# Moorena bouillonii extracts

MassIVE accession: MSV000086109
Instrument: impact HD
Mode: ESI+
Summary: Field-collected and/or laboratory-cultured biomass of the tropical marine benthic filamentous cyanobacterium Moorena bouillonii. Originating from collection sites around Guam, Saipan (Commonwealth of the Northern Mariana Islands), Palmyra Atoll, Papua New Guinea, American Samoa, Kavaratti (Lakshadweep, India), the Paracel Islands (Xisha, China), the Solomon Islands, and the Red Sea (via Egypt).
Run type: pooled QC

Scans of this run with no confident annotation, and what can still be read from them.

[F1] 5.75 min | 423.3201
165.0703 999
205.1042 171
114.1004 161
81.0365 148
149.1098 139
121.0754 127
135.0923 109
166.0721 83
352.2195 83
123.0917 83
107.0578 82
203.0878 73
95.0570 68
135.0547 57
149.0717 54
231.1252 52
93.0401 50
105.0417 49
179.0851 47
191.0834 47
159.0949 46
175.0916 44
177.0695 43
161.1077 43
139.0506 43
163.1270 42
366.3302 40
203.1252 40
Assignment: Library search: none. Formula: undetermined. Low-mass fragments fit 165.0703 C13H9+, 123.0917 C7H11N2+, 121.0754 C7H9N2+.

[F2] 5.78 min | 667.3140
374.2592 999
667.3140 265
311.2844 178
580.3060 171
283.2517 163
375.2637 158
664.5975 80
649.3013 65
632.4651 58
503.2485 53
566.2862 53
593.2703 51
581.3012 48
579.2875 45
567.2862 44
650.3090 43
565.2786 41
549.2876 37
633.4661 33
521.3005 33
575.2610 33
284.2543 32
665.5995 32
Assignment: Best ion formula, uncertain: C38H43N4O7+.
Peaks:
667.3140 precursor
649.3013 C38H41N4O6+ loss of H2O
581.3012 C36H41N2O5+ loss of C2H2N2O2
580.3060 C37H42NO5+ loss of CHN3O2
579.2875 C36H39N2O5+ loss of C2H4N2O2
567.2862 C35H39N2O5+ loss of C3H4N2O2
374.2592 C25H32N3+

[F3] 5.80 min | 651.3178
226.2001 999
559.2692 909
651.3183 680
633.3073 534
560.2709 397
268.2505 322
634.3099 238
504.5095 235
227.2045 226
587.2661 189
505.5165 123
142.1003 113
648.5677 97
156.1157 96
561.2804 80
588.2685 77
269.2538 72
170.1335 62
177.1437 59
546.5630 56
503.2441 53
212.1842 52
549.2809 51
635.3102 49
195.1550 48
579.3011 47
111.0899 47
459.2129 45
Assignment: Composition C38H43N4O6+; not identified further. A better scan would help confirm this.

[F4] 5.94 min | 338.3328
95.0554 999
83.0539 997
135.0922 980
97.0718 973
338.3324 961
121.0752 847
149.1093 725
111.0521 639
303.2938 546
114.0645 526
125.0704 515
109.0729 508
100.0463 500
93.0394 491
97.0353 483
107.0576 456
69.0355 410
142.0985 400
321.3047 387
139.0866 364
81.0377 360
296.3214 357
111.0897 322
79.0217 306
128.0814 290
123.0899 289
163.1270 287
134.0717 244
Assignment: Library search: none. Formula: undetermined. Neutral losses: NH3 to 321.3047, C2H2O to 296.3214. Low-mass fragments fit 135.0922 C8H11N2+, 128.0814 C5H10N3O+.

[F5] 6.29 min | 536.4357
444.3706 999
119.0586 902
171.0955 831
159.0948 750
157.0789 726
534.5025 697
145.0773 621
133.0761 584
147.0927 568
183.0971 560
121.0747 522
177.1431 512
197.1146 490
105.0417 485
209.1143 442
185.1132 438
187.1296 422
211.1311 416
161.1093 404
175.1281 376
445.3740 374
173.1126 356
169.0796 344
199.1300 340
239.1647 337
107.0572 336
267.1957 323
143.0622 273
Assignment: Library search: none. Formula: undetermined. Low-mass fragments fit 133.0761 C8H9N2+.

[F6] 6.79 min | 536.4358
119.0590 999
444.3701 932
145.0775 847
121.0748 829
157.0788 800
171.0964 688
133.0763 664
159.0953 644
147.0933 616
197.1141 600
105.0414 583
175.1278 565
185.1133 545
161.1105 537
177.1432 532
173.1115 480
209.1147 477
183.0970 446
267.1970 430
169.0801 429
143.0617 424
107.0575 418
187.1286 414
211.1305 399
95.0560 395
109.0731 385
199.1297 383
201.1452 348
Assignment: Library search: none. Formula: undetermined. Low-mass fragments fit 133.0763 C8H9N2+.

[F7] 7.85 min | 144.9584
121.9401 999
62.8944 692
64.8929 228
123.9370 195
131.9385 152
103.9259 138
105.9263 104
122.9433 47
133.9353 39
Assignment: Likely inorganic or metal-containing ion.

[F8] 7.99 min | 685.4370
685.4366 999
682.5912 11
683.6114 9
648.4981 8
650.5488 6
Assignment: Composition C42H63NaO4P+; not identified further. This ion alone may not settle the call.

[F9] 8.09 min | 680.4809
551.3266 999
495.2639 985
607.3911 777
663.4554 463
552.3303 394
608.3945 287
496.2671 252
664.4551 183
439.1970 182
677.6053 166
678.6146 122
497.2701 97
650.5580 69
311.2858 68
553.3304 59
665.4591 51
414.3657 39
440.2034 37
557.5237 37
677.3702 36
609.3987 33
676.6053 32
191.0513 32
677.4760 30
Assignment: [M+NH4]+ of C42H63O4P, probably Tris(2,4-di-tert-butylphenyl)phosphate, CC(C)(C)c1ccc(OP(=O)(Oc2ccc(C(C)(C)C)cc2C(C)(C)C)Oc2ccc(C(C)(C)C)cc2C(C)(C)C)c(C(C)(C)C)c1.

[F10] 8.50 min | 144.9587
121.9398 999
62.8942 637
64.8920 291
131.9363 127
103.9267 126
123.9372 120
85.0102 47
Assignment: Likely inorganic or metal-containing ion.

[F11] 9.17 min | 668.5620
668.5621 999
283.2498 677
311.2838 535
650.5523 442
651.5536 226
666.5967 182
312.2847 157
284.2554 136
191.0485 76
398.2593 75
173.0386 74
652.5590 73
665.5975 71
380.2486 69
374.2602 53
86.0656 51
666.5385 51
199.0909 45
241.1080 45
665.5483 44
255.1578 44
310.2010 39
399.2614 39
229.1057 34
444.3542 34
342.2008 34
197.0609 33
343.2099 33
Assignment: Best ion formula, uncertain: C43H74NO4+. A better scan would help confirm this.

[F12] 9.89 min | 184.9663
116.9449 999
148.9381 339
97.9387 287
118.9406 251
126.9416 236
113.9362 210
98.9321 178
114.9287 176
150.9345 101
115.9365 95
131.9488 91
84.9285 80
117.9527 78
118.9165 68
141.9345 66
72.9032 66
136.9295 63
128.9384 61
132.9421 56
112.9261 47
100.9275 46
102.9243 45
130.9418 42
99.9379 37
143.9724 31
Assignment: Likely inorganic or metal-containing ion.
